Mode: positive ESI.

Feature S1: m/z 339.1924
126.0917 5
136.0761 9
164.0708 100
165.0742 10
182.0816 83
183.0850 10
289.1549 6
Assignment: By mass alone: 136.0761 C8H10NO+, 126.0917 C7H12NO+. Tentative formulas, best first: C17H27N2O5+, score 0.38. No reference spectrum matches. tR 184 s.

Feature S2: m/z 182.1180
69.0702 25 C5H9+
96.0809 6 C6H10N+
98.9843 6
113.9640 46
114.0552 100 C5H8NO2+
123.0807 10 C8H11O+
126.0553 26 C6H8NO2+
131.9746 11
136.0761 12 C8H10NO+
140.0710 7 C7H10NO2+
141.9589 12
159.9693 8
164.0707 17
182.1180 33 C10H16NO2+ (precursor)
Assignment: Ion C10H16NO2+, likely [M+H]+ of C10H15NO2; structure open. tR 184 s.

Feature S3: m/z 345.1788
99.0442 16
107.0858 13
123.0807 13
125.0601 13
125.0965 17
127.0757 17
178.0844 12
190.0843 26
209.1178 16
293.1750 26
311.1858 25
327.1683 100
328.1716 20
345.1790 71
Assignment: Losses from the precursor: H2O to 327.1683. By mass alone: 127.0757 C7H11O2+, 125.0965 C8H13O+, 125.0601 C7H9O2+, 123.0807 C8H11O+, 107.0858 C8H11+, 99.0442 C5H7O2+. Tentative formulas, best first: C17H26N2NaO4+, score 0.24. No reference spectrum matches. tR 186 s.

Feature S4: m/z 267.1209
69.0339 6 C4H5O+
80.0498 6
94.0652 9
99.0442 22 C5H7O2+
149.0965 5 C10H13O+
167.1068 6 C10H15O2+
189.1279 8
191.1071 8 C12H15O2+
193.1341 27
209.1176 23 C12H17O3+
231.1382 7
245.0699 6
249.1488 12
267.1206 100 C12H20NaO5+ (precursor)
Assignment: Ion C12H20NaO5+, likely [M+Na]+ of C12H20O5; structure open. This scan alone may not settle the call. tR 187 s.

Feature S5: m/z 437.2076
107.0494 11 C7H7O+
121.0651 21 C8H9O+
133.0652 14 C9H9O+
141.0663 100 C6H9N2O2+
142.0696 5
149.0599 6 C9H9O2+
167.0705 16 C9H11O3+
168.0738 9
180.1021 5 C10H14NO2+
181.0499 13 C9H9O4+
182.0533 6
233.0808 5 C13H13O4+
234.0845 5
437.2078 53 C25H29N2O5+ (precursor)
Assignment: Ion formula probably C25H29N2O5+. tR 188 s.

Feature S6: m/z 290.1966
81.0701 27 C6H9+
95.0856 45 C7H11+
97.0650 44 C6H9O+
99.0442 83 C5H7O2+
109.0651 31 C7H9O+
109.1015 27 C8H13+
123.0807 38 C8H11O+
124.0762 46
149.0961 27 C10H13O+
166.0867 28
170.1178 100 C9H16NO2+
178.0866 43
237.1487 41 C14H21O3+
259.1443 35
Assignment: Ion formula probably C14H28NO5+. tR 189 s.

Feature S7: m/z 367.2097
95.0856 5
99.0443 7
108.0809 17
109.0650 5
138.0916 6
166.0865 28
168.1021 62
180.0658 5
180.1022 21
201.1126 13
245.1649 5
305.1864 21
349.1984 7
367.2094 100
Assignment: Ion formula probably C18H32NaO6+. This scan alone may not settle the call. Some main peaks are unassigned, so the spectrum may be mixed. tR 189 s.

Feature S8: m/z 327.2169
59.0497 82 C3H7O+
85.0650 32 C5H9O+
99.0442 58 C5H7O2+
107.0857 37 C8H11+
109.0652 33 C7H9O+
121.1015 37 C9H13+
123.0807 41 C8H11O+
125.0964 52 C8H13O+
133.0651 44 C9H9O+
137.0601 100 C8H9O2+
143.1070 40 C8H15O2+
149.0712 58
163.0755 86 C10H11O2+
291.1958 40 C18H27O3+
Assignment: Ion C18H31O5+, likely [M+H]+ of C18H30O5; structure open. tR 189 s.

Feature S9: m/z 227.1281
79.0544 20 C6H7+
81.0701 28 C6H9+
93.0700 33 C7H9+
95.0856 21 C7H11+
107.0856 29 C8H11+
109.1015 43 C8H13+
114.0552 36
121.1014 66 C9H13+
123.0807 39 C8H11O+
145.1016 22 C11H13+
151.1119 25 C10H15O+
163.1119 30 C11H15O+
167.1071 22 C10H15O2+
182.1180 100
Assignment: Ion formula C12H19O4+; adduct and structure open. May be an in-source fragment. tR 190 s.

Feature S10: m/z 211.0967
105.0336 57 C7H5O+
106.0369 5
149.0599 100 C9H9O2+
150.0631 10
Assignment: Tentatively 2-(2-Hydroxyethoxy)ethyl benzoate, O=C(OCCOCCO)c1ccccc1 or a related isomer (C11H14O4, [M+H]+). Class: Benzene and substituted derivatives. tR 192 s.
Chance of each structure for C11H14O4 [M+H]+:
2-(2-Hydroxyethoxy)ethyl benzoate, O=C(OCCOCCO)c1ccccc1 (0.44)
none of these (0.56)

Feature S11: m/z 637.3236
72.0812 4 C4H10N+
86.0965 7 C5H12N+
180.1026 5 C10H14NO2+
271.1442 6 C16H19N2O2+
343.1655 39 C19H23N2O4+
344.1731 100 C19H24N2O4+•
345.1766 22
469.2578 4
Assignment: Ion formula probably C34H45N4O8+. This ion alone may not settle the call. tR 193 s.

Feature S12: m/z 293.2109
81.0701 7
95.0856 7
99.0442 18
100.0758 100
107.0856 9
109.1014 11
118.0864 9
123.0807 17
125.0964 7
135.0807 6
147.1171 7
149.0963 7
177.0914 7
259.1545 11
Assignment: Ion formula C18H29O3+; adduct and structure open. This scan alone may not settle the call. Some main peaks are unassigned, so the spectrum may be mixed. tR 194 s.

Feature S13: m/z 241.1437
83.0494 60 C5H7O+
95.0857 55 C7H11+
99.0442 26 C5H7O2+
101.0600 30 C5H9O2+
107.0856 28 C8H11+
111.0806 27 C7H11O+
121.1015 43 C9H13+
123.0807 54 C8H11O+
123.1171 36 C9H15+
137.0964 32 C9H13O+
139.1120 28 C9H15O+
141.0912 27 C8H13O2+
196.1338 100
223.1331 26 C13H19O3+
Assignment: Ion formula probably C13H21O4+. tR 195 s.
Chance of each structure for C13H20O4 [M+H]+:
bis(prop-2-enyl) heptanedioate, C=CCOC(=O)CCCCCC(=O)OCC=C (0.04)
C#CCOC(=O)CCCCCCCCC(=O)O (in silico) (0.03)
9-acetyloxynona-2,7-dienyl acetate, CC(=O)OCC=CCCCC=CCOC(C)=O (0.03)
none of these (0.90)

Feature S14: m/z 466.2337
55.0548 12 C4H7+
83.0857 13 C6H11+
126.0917 17 C7H12NO+
162.0550 13 C9H8NO2+
180.1022 15 C10H14NO2+
189.0551 9 C11H9O3+
203.0708 10 C12H11O3+
207.0656 7 C11H11O4+
341.1499 100 C19H21N2O4+
342.1535 19
466.2341 22 C26H32N3O5+ (precursor)
Assignment: Ion formula probably C26H32N3O5+. tR 197 s.

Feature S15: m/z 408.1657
137.0601 5 C8H9O2+
271.0963 6 C16H15O4+
281.0814 9 C17H13O4+
313.1072 55 C18H17O5+
314.1108 10
355.1180 100 C20H19O6+
356.1214 25
373.1283 15 C20H21O7+
374.1324 4
Assignment: Tentatively COc1cc(CCC(=O)O)cc(-c2cc(CCC(=O)O)cc(OC)c2O)c1O (C20H22O8, [M+NH4]+). Class: Phenylpropanoic acids. tR 198 s.
Chance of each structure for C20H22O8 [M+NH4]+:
COc1cc(CCC(=O)O)cc(-c2cc(CCC(=O)O)cc(OC)c2O)c1O (0.63)
none of these (0.37)

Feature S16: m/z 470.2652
55.0548 14 C4H7+
83.0858 16 C6H11+
121.0651 50 C8H9O+
123.0443 100 C7H7O2+
126.0917 17 C7H12NO+
133.0651 23 C9H9O+
149.0600 58 C9H9O2+
153.0185 33 C7H5O4+
166.0865 22 C9H12NO2+
180.1022 19 C10H14NO2+
201.1123 14 C10H17O4+
345.1812 87 C19H25N2O4+
346.1844 21
470.2651 64 C26H36N3O5+ (precursor)
Assignment: Ion formula probably C26H36N3O5+. May be an in-source fragment. tR 198 s.

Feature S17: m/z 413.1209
85.0651 35 C5H9O+
99.0442 25 C5H7O2+
107.0857 43 C8H11+
121.1015 26 C9H13+
123.0806 39 C8H11O+
125.0965 100 C8H13O+
127.1121 46 C8H15O+
142.0267 57 C6H6O4+•
149.0965 30 C10H13O+
155.1068 35 C9H15O2+
173.1329 29 C13H17+
189.1284 30 C13H17O+
359.2587 25
413.1213 93 C20H22NaO8+ (precursor)
Assignment: Ion C20H22NaO8+, likely [M+Na]+ of C20H22O8; structure open. tR 198 s.
Chance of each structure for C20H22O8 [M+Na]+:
Piceid, OCC1OC(Oc2cc(O)cc(C=Cc3ccc(O)cc3)c2)C(O)C(O)C1O (0.10)
CC(C)C12OC1C1OC13C1(OC1C(O)C1(O)C4=C(CCC13C)C(=O)OC4)C2=O (0.05)
none of these (0.85)

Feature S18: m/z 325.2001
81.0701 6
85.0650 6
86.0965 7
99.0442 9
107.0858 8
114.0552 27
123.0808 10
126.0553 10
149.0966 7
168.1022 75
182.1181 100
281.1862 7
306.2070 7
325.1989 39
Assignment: Ion formula probably C18H29O5+. This scan alone may not settle the call. Some main peaks are unassigned, so the spectrum may be mixed. tR 199 s.

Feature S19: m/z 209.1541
71.0495 15 C4H7O+
83.0493 14 C5H7O+
93.0700 27 C7H9+
99.0442 62 C5H7O2+
99.0805 45 C6H11O+
105.0337 53 C7H5O+
109.0650 18 C7H9O+
109.1014 49 C8H13+
127.0756 18 C7H11O2+
133.1015 25 C10H13+
145.1015 14 C11H13+
149.0600 100
153.0912 39 C9H13O2+
191.1070 16
Assignment: Ion C13H21O2+, likely [M+H]+ of C13H20O2; structure open. tR 200 s.

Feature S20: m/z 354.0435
93.0699 2
99.0442 3
105.0337 5 C7H5O+
109.0651 2
119.0857 2
121.0650 2
123.0806 2
125.0964 3
137.0601 2
245.0599 3 C17H9O2+
272.0708 20 C18H10NO2+
273.0739 4
276.0659 6 C17H10NO3+
354.0434 100 C18H12NO5S+ (precursor)
Assignment: Ion C18H12NO5S+, likely [M+H]+ of C18H11NO5S; structure open. This scan alone may not settle the call. tR 200 s.
Chance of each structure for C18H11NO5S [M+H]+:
2-(1,3-dioxoinden-2-yl)quinoline-6-sulfonic acid, O=C1c2ccccc2C(=O)C1c1ccc2cc(S(=O)(=O)O)ccc2n1 (0.16)
2-(1,3-dioxoinden-2-yl)quinoline-8-sulfonic acid, O=C1c2ccccc2C(=O)C1c1ccc2cccc(S(=O)(=O)O)c2n1 (0.08)
8-(1,3-dioxoisoindol-2-yl)naphthalene-1-sulfonic acid, O=C1c2ccccc2C(=O)N1c1cccc2cccc(S(=O)(=O)O)c12 (0.03)
none of these (0.73)

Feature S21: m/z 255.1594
89.0598 16
95.0857 16 C7H11+
105.0336 19 C7H5O+
111.0443 20 C6H7O2+
123.0808 27 C8H11O+
141.0913 27 C8H13O2+
149.0600 100
155.1068 22 C9H15O2+
169.0862 92 C9H13O3+
178.0503 15
209.1543 25 C13H21O2+
224.0379 97
239.1283 19 C13H19O4+
255.1591 16 C14H23O4+ (precursor)
Assignment: Ion C14H23O4+, likely [M+H]+ of C14H22O4; structure open. tR 201 s.

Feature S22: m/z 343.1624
81.0701 8 C6H9+
95.0857 8 C7H11+
99.0441 8 C5H7O2+
121.1013 8 C9H13+
123.0808 9 C8H11O+
125.0962 8 C8H13O+
127.0757 13 C7H11O2+
149.0961 7 C10H13O+
163.0756 13 C10H11O2+
207.0655 9 C11H11O4+
291.1588 8 C17H23O4+
291.1957 9
309.1703 8
343.1626 100 C17H24N2NaO4+ (precursor)
Assignment: Ion C17H24N2NaO4+, likely [M+Na]+ of C17H24N2O4; structure open. This ion alone may not settle the call. tR 201 s.

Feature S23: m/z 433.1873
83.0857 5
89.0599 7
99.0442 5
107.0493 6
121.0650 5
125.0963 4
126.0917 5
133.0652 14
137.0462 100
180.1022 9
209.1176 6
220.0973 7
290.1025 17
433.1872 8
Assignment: Tentative formulas, best first: C24H25N4O4+, score 0.65. The first would be C24H24N4O4 as [M+H]+. If C24H25N4O4+: fragment formulas: 220.0973 C12H14NO3+, 209.1176 C12H17O3+, 180.1022 C10H14NO2+, 137.0462 C5H5N4O+, 133.0652 C9H9O+, 126.0917 C7H12NO+, 125.0963 C8H13O+, 121.0650 C8H9O+, 107.0493 C7H7O+, 99.0442 C5H7O2+, 83.0857 C6H11+. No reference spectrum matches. tR 201 s.

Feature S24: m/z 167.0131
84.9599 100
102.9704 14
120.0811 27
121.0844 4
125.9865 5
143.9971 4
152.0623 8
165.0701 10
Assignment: Probably not a sample metabolite as such: calcium adduct ion, CaC5H7N2O2+. tR 201 s.

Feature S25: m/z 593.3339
81.0701 10 C6H9+
83.0857 11 C6H11+
124.0760 12 C7H10NO+
126.0917 9 C7H12NO+
166.0865 35 C9H12NO2+
180.1019 25 C10H14NO2+
301.1552 9 C17H21N2O3+
343.1654 22 C19H23N2O4+
344.1720 40
345.1813 100 C19H25N2O4+
346.1844 16
468.2498 26 C26H34N3O5+
470.2640 10 C26H36N3O5+
593.3339 17 C33H45N4O6+ (precursor)
Assignment: Tentatively Urobilinogen, CCC1=C(C)C(Cc2[nH]c(Cc3[nH]c(CC4NC(=O)C(C)=C4CC)c(C)c3CCC(=O)O)c(CCC(=O)O)c2C)NC1=O (C33H44N4O6, [M+H]+). Class: Tetrapyrroles and derivatives. tR 202 s.
Chance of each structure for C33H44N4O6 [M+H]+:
Urobilinogen, CCC1=C(C)C(Cc2[nH]c(Cc3[nH]c(CC4NC(=O)C(C)=C4CC)c(C)c3CCC(=O)O)c(CCC(=O)O)c2C)NC1=O (0.52)
none of these (0.48)

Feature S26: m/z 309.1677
81.0701 6 C6H9+
95.0856 6 C7H11+
99.0441 9 C5H7O2+
101.0598 19 C5H9O2+
107.0856 7 C8H11+
109.1014 6 C8H13+
121.0288 6 C7H5O2+
121.1015 7 C9H13+
123.0807 9 C8H11O+
125.0964 10 C8H13O+
133.1015 6 C10H13+
138.1282 7
292.2273 29
309.1675 100 C15H26NaO5+ (precursor)
Assignment: Ion formula probably C15H26NaO5+. This spectrum alone may not be enough to confirm it. tR 202 s.

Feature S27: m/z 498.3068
99.0441 22 C5H7O2+
127.0756 18 C7H11O2+
175.0756 16 C11H11O2+
227.1431 47 C16H19O+
265.1588 20 C19H21O+
307.1693 44
325.1799 48
343.1904 19
367.1906 19 C23H27O4+
385.2011 15 C23H29O5+
409.2374 23 C26H33O4+
427.2480 25 C26H35O5+
445.2587 100 C26H37O6+
446.2621 30
Assignment: Ion C26H44NO8+, likely [M+NH4]+ of C26H40O8; structure open. tR 204 s.

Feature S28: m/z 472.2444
124.0760 5 C7H10NO+
153.0184 5 C7H5O4+
168.0657 5 C8H10NO3+
180.1022 100 C10H14NO2+
181.1055 10
303.1705 19 C17H23N2O3+
304.1738 4
347.1603 26 C18H23N2O5+
348.1637 5
Assignment: Ion C25H34N3O6+, likely [M+H]+ of C25H33N3O6; structure open. This scan alone may not settle the call. tR 205 s.

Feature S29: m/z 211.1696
81.0701 14 C6H9+
95.0856 27 C7H11+
105.0337 56
107.0857 20 C8H11+
109.1014 77 C8H13+
119.0858 25
133.1015 22 C10H13+
135.1171 72 C10H15+
137.0964 17 C9H13O+
149.0599 100
151.1119 12 C10H15O+
151.1483 14 C11H19+
175.1484 24 C13H19+
193.1593 20 C13H21O+
Assignment: Ion C13H23O2+, likely [M+H]+ of C13H22O2; structure open. tR 207 s.

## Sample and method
Organism: Homo sapiens
MS platform: Q Exactive
Study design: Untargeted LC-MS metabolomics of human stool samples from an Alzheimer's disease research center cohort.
This injection: material: stool
Data set: U19 Stanford ADRC Samples
